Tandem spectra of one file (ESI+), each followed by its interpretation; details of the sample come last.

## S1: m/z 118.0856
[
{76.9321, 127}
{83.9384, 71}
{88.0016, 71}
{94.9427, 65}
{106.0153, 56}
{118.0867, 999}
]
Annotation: Ion formula probably C5H12NO2+. This scan alone may not settle the call. It comes off at 551 s.

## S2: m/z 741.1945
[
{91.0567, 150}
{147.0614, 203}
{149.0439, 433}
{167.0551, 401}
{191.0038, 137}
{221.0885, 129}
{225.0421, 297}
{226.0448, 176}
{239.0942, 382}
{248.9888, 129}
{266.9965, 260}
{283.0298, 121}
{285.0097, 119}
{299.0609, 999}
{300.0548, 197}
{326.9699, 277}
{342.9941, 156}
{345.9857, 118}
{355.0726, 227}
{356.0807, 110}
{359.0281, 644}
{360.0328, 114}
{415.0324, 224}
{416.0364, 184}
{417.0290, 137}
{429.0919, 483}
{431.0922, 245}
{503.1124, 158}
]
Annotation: Reads as siloxane background ion. It comes off at 540 s.

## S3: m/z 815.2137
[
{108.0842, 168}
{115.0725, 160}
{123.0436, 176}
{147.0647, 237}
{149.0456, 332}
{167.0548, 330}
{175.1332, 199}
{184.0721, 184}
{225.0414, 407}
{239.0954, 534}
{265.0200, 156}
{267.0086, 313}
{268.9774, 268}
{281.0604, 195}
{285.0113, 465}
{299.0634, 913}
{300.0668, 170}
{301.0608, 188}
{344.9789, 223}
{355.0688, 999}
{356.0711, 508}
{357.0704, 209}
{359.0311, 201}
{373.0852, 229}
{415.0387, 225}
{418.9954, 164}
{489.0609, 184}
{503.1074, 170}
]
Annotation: Reads as siloxane background ion. This scan alone may not settle the call. It comes off at 569 s.

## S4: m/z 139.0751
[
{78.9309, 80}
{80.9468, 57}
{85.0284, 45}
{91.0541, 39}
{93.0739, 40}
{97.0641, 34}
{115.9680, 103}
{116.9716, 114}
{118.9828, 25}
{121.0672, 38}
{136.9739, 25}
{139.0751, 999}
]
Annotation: The ion is C8H11O2+. This scan alone may not settle the call. It comes off at 546 s.

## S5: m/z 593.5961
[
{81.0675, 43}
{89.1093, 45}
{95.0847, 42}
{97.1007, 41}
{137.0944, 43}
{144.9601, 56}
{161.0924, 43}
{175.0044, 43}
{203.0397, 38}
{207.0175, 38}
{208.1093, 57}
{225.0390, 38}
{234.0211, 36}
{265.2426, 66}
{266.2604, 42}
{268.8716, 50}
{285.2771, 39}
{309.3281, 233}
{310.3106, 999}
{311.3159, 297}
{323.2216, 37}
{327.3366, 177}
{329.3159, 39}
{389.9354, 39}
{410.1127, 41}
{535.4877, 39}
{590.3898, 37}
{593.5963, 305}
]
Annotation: Ion formula probably C38H77N2O2+. It comes off at 546 s.
Annotated peaks: 593.5963 = C38H77N2O2+ (precursor) | 327.3366 = C20H43N2O+ | 310.3106 = C20H40NO+ | 309.3281 = C20H41N2+ | 97.1007 = C7H13+ | 95.0847 = C7H11+
Possible structures for C38H76N2O2 [M+H]+ (probability): CCCCCCCCCCCCCCCCCC(=O)NCCNC(=O)CCCCCCCCCCCCCCCCC: 45% | other: 55%

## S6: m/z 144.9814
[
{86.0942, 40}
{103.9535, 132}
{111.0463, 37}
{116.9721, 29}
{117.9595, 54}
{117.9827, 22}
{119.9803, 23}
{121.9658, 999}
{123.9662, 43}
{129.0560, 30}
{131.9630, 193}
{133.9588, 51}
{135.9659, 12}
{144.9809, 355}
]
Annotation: Reads as inorganic or metal-containing ion. It comes off at 535 s.

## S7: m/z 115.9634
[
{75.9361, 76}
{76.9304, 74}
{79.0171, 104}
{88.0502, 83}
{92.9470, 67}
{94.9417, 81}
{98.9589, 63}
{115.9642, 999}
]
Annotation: Reads as inorganic or metal-containing ion. It comes off at 543 s.

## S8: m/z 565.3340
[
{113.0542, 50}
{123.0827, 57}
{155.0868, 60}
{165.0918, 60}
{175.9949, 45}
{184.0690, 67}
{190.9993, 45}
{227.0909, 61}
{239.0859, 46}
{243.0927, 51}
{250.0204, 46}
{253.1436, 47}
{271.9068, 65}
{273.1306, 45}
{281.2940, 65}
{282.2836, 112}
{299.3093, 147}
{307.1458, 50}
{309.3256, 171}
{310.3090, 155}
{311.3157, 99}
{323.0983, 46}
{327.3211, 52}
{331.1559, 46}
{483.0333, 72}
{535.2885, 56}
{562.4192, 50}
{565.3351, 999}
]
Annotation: Low-mass fragments fit 155.0868 C12H11+. It comes off at 570 s.

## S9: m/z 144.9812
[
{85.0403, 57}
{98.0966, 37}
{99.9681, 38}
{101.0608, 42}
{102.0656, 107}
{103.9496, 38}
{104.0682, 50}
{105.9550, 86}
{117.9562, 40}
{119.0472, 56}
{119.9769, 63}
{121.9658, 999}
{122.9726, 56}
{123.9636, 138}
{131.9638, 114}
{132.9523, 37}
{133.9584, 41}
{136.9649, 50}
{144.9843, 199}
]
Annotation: Reads as inorganic or metal-containing ion. It comes off at 567 s.

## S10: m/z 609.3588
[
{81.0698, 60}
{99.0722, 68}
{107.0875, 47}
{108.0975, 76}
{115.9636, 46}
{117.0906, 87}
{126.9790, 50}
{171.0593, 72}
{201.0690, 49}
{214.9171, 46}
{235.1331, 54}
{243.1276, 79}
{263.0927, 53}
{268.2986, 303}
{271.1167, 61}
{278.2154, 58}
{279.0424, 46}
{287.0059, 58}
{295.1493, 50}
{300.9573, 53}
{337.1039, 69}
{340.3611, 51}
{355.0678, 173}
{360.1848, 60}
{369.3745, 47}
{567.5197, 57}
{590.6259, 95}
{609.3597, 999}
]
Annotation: Low-mass fragments fit 81.0698 C6H9+. It comes off at 530 s.

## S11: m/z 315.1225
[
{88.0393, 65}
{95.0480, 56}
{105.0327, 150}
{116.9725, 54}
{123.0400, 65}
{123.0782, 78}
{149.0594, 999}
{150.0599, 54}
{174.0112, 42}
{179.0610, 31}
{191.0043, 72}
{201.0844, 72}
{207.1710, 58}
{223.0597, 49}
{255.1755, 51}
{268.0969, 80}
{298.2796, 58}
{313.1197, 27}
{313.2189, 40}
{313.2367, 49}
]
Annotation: [M+H]+ of C18H18O5, probably Diethylene glycol dibenzoate, O=C(OCCOCCOC(=O)c1ccccc1)c1ccccc1. This scan alone may not settle the call. It comes off at 527 s.
Annotated peaks: 223.0597 = C11H11O5+ | 149.0594 = C9H9O2+ (piece *CCOC(=O)c1ccccc1) | 105.0327 = C7H5O+ benzoyl
Possible structures for C18H18O5 [M+H]+ (probability): Diethylene glycol dibenzoate, O=C(OCCOCCOC(=O)c1ccccc1)c1ccccc1: 87% | other: 13%

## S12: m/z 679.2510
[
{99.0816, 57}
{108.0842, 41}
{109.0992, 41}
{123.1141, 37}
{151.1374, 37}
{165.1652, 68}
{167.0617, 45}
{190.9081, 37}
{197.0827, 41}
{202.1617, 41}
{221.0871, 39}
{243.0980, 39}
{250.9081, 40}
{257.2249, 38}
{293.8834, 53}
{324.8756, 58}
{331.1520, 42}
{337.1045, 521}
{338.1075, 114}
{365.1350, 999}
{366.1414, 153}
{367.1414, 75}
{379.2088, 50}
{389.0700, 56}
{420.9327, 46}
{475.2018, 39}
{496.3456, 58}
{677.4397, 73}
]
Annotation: Low-mass fragments fit 165.1652 C12H21+, 99.0816 C6H11O+. It comes off at 590 s.

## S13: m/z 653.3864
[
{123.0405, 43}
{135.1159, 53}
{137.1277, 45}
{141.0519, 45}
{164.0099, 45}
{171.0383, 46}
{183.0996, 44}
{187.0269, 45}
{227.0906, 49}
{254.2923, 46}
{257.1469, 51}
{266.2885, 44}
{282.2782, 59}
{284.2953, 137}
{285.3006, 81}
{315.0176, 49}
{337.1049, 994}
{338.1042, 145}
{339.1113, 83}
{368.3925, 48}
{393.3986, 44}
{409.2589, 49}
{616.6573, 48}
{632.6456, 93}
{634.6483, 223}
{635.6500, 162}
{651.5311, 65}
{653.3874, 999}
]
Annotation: Ion formula probably C35H57O11+. This scan alone may not settle the call. It comes off at 561 s.

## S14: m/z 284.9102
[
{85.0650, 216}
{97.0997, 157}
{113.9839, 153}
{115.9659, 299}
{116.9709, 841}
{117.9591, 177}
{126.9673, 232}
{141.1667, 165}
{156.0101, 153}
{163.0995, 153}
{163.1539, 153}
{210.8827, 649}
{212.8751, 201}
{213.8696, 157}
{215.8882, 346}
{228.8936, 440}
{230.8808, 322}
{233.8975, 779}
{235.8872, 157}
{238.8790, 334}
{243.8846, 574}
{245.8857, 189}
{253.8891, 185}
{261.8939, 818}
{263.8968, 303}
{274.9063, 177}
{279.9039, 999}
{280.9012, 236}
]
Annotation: Reads as inorganic or metal-containing ion. This scan alone may not settle the call. It comes off at 531 s.

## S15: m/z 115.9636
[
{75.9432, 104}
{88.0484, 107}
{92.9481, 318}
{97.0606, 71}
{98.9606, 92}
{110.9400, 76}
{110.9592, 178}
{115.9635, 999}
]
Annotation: Reads as inorganic or metal-containing ion. This scan alone may not settle the call. It comes off at 585 s.

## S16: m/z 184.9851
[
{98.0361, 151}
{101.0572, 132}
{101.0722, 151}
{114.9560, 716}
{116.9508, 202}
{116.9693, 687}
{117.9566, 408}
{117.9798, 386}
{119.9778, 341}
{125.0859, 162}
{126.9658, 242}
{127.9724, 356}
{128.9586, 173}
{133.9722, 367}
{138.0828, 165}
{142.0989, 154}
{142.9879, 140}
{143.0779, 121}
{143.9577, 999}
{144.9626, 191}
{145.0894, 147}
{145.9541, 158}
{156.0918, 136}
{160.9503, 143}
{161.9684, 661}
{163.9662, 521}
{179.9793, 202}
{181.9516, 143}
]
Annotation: Reads as inorganic or metal-containing ion. This scan alone may not settle the call. It comes off at 586 s.

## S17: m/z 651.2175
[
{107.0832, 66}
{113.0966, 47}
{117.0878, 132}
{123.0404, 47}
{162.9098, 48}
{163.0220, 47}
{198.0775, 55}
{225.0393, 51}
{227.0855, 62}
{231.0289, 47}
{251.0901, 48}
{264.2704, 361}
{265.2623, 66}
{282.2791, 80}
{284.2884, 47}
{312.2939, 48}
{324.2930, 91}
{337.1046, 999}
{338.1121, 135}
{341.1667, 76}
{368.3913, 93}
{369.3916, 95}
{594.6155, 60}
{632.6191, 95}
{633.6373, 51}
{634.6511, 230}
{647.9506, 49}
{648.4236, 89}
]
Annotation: Ion formula probably C36H36NaO10+. This scan alone may not settle the call. It comes off at 545 s.
Annotated peaks: 337.1046 = C18H18NaO5+ | 231.0289 = C12H7O5+ | 227.0855 = C18H11+ | 225.0393 = C10H9O6+ | 163.0220 = C3H8NaO6+ | 113.0966 = C7H13O+

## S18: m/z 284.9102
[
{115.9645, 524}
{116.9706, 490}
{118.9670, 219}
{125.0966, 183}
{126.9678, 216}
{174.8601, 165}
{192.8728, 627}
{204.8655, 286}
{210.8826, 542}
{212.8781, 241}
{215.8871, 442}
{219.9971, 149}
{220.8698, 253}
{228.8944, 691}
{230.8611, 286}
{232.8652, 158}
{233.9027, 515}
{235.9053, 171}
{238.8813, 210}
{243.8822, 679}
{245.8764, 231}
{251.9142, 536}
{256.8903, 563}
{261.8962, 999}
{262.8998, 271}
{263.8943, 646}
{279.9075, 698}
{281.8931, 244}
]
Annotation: Reads as inorganic or metal-containing ion. This scan alone may not settle the call. It comes off at 564 s.

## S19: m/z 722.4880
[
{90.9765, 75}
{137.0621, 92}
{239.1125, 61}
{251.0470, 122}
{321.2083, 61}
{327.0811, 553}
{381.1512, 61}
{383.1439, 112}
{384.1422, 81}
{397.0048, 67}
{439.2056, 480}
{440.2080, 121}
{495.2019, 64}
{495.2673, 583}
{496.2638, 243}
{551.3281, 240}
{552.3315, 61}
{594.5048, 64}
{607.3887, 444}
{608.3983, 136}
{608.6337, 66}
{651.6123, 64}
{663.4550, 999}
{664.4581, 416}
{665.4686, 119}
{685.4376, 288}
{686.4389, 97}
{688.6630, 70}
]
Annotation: Ion formula probably C44H69NO5P+. It comes off at 550 s.
Annotated peaks: 665.4686 = C42H66O4P+ | 663.4550 = C42H64O4P+ | 607.3887 = C38H56O4P+ | 594.5048 = C43H64N+ | 551.3281 = C34H48O4P+ | 496.2638 = C29H39NO4P+ | 495.2673 = C30H40O4P+ | 439.2056 = C26H32O4P+ | 251.0470 = C12H12O4P+

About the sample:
Instrument: maXis
Run type: pooled QC
Study: CMI - UVA Fecal Metabolomics 10.11.2018
